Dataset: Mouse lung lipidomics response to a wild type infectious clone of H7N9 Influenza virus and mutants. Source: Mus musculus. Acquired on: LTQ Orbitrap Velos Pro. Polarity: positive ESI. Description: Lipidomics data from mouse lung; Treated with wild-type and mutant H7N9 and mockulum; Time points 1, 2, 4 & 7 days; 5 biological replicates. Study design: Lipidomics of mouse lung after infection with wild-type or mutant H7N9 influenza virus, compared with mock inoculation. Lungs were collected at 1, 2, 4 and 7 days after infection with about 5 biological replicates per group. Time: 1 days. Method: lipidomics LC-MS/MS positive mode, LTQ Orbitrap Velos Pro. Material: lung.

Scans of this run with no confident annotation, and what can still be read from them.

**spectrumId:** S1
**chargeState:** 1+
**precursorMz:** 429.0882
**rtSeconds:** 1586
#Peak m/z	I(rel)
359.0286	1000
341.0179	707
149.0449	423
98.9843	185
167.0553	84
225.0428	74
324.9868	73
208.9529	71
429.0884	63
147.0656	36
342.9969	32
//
Likely siloxane background ion.

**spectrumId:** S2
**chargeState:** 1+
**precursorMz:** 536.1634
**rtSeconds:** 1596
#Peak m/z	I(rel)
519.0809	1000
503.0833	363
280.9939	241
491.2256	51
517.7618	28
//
Likely siloxane background ion. This scan alone may not settle the call.

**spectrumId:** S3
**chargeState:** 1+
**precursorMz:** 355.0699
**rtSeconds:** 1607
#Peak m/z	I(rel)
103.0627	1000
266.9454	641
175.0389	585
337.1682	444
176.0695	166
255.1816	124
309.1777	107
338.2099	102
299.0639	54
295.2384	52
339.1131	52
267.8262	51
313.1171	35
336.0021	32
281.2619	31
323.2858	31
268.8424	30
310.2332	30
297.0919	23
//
Likely siloxane background ion. This scan alone may not settle the call.

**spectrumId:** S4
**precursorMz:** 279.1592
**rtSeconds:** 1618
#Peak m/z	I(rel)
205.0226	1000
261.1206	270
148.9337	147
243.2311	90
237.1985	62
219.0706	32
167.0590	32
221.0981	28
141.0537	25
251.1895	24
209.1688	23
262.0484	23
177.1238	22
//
Ion formula probably C16H23O4+. This scan alone may not settle the call. Some main peaks are unassigned, so the spectrum may be mixed.

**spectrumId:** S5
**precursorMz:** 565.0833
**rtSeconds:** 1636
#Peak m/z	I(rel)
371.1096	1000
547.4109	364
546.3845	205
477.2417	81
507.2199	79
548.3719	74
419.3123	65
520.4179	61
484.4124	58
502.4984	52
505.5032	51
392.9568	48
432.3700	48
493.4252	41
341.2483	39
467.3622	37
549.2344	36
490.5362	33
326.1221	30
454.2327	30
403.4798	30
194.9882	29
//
[M+H]+ of C16H26N2O16P2; a weak lead is dTDP-D-glucose, Cc1cn(C2CC(O)C(COP(=O)(O)OP(=O)(O)OC3OC(CO)C(O)C(O)C3O)O2)c(=O)[nH]c1=O or something close to it.
Peak formulas, by exact mass: 392.9568 = C3H11N2O16P2+
Chance of each structure for C16H26N2O16P2 [M+H]+: 0.58 dTDP-D-glucose, Cc1cn(C2CC(O)C(COP(=O)(O)OP(=O)(O)OC3OC(CO)C(O)C(O)C3O)O2)c(=O)[nH]c1=O; 0.42 other

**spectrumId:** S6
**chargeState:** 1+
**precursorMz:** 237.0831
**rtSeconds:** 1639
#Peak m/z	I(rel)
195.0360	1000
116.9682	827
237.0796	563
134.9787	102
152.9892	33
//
Probably not a sample metabolite as such: calcium adduct ion, CaC8H21O3S+.

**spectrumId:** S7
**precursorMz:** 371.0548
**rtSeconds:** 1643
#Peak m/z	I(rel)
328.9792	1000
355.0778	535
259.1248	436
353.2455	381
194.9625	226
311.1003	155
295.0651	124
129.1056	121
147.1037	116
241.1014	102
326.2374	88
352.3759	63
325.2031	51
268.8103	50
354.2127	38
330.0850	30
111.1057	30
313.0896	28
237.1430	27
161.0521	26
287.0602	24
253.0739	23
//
Likely metal adduct ion. This scan alone may not settle the call.

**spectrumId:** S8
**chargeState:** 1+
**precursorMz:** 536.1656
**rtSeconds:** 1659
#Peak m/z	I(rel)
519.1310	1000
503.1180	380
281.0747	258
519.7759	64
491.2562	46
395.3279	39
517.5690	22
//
Likely siloxane background ion. This scan alone may not settle the call.

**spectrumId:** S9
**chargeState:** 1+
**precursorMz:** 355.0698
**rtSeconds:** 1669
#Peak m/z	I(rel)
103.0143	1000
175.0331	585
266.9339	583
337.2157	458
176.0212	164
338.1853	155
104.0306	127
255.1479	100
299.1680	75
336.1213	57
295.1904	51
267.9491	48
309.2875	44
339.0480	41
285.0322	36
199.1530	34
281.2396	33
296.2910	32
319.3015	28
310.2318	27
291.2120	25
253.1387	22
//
Likely siloxane background ion. This scan alone may not settle the call.

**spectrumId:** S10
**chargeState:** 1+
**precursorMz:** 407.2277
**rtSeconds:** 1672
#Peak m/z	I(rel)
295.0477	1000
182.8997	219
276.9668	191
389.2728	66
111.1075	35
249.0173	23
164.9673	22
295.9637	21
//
The ion is C20H39O4S2+. This scan alone may not settle the call. Some main peaks are unassigned, so the spectrum may be mixed.

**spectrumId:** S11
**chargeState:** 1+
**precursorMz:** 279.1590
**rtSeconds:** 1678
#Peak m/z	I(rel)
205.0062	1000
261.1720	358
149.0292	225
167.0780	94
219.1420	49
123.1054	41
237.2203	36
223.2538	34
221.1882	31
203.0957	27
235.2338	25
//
The ion is C16H23O4+. This scan alone may not settle the call. Some main peaks are unassigned, so the spectrum may be mixed.

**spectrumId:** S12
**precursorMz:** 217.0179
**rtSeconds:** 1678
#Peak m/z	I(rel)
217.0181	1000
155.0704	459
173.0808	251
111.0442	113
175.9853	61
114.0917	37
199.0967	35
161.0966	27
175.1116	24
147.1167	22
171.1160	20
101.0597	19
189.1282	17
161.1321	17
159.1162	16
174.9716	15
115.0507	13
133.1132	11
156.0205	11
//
By mass alone: 111.0442 C6H7O2+.

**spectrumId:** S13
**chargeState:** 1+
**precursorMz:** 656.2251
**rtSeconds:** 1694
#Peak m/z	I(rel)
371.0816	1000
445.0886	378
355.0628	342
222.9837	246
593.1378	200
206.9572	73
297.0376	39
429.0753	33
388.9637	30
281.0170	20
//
Likely siloxane background ion. This scan alone may not settle the call.

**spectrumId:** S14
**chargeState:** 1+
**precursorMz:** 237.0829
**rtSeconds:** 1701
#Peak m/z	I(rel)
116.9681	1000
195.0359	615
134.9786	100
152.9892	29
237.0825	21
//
Probably not a sample metabolite as such: calcium adduct ion, CaC8H21O3S+.

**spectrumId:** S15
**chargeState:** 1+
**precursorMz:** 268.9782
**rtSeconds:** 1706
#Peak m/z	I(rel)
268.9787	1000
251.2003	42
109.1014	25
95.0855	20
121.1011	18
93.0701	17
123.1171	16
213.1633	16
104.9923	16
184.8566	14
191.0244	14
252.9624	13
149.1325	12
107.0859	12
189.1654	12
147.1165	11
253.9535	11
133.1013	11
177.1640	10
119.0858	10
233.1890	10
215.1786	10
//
Unassigned.

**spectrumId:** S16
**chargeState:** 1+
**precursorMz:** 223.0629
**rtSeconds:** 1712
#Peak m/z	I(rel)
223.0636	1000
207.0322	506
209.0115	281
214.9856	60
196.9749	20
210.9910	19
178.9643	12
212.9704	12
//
Likely siloxane background ion.

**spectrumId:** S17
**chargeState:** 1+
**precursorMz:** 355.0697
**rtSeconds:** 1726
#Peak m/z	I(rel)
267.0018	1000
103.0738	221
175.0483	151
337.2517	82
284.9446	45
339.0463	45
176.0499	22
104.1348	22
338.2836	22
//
Likely siloxane background ion. This scan alone may not settle the call.

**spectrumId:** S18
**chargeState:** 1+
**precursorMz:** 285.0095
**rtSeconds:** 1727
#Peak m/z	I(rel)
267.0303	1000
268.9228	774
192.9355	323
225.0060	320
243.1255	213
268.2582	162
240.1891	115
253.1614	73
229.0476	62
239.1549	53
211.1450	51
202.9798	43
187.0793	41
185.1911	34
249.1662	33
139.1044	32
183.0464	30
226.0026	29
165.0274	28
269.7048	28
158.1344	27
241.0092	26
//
Likely inorganic or metal-containing ion. This scan alone may not settle the call.

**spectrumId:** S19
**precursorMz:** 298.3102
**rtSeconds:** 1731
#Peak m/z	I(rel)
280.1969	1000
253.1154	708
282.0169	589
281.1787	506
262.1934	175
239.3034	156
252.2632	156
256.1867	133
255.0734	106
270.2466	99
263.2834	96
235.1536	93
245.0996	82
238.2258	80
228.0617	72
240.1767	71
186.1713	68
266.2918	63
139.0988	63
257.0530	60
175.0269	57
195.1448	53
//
Ion formula probably C19H40NO+.

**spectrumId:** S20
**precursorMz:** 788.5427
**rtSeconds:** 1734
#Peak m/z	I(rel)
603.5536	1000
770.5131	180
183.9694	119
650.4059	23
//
Ion formula probably C42H79NO10P+. This scan alone may not settle the call.
Peak formulas, by exact mass: 603.5536 = C36H75O6+; 770.5131 = C42H75O10P+•

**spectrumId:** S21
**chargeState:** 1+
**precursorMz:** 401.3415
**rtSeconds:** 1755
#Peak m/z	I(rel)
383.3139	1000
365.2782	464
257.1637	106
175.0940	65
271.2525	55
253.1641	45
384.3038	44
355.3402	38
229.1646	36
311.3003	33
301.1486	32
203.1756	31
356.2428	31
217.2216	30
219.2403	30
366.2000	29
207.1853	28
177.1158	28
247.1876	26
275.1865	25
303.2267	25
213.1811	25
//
Ion formula probably C27H45O2+. This scan alone may not settle the call. Some main peaks are unassigned, so the spectrum may be mixed.

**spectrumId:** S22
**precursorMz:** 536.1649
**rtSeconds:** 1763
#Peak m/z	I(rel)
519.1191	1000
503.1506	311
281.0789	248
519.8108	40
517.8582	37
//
Likely siloxane background ion. This scan alone may not settle the call.
